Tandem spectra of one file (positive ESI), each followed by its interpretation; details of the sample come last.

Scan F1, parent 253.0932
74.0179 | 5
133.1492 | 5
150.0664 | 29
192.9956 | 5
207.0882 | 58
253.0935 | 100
Likely formula C10H12N4O4 ([M+H]+, ion C10H13N4O4+). Estimated probability 0.89. tR 396 s.
Peak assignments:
  253.0935 precursor
  207.0882 C9H11N4O2+ (loss of CH2O2)
  150.0664 C7H8N3O+
Candidates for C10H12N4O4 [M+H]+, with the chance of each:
  0.12 3-(1,3-dimethyl-2,6-dioxo-7H-purin-8-yl)propanoic acid, Cn1c(=O)c2[nH]c(CCC(=O)O)nc2n(C)c1=O
  0.88 other

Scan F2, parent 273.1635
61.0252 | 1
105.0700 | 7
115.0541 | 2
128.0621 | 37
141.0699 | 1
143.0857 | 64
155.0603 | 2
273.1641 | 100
Ion formula C21H21+; adduct and structure open. This scan alone may not settle the call. Estimated probability 0.94. tR 1103 s.
Peak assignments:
  273.1641 precursor
  143.0857 C11H11+
  128.0621 C10H8+•
  105.0700 C8H9+

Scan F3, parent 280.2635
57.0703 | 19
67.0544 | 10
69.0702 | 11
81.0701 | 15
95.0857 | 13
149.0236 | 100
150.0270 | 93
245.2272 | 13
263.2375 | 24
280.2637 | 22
Ion formula C18H34NO+; adduct and structure open. Some main peaks are unassigned, so the spectrum may be mixed. tR 1120 s.

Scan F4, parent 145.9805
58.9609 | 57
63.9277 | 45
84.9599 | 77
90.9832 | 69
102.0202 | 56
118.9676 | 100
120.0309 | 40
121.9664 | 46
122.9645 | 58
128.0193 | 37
Reads as inorganic or metal-containing ion. Estimated probability 0.80. tR 1366 s.

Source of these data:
Source: Camellia sinensis
MS platform: Thermo Q-Exactive Focus
Time: 2 years storage
Material: dark tea leaves
Factory: China Tea (Wuzhou) Co. Ltd
Treatment: Liubao tea
Study: 20211130 LC-MS dataFiles ChineseDarkTeas Fungi
Accession: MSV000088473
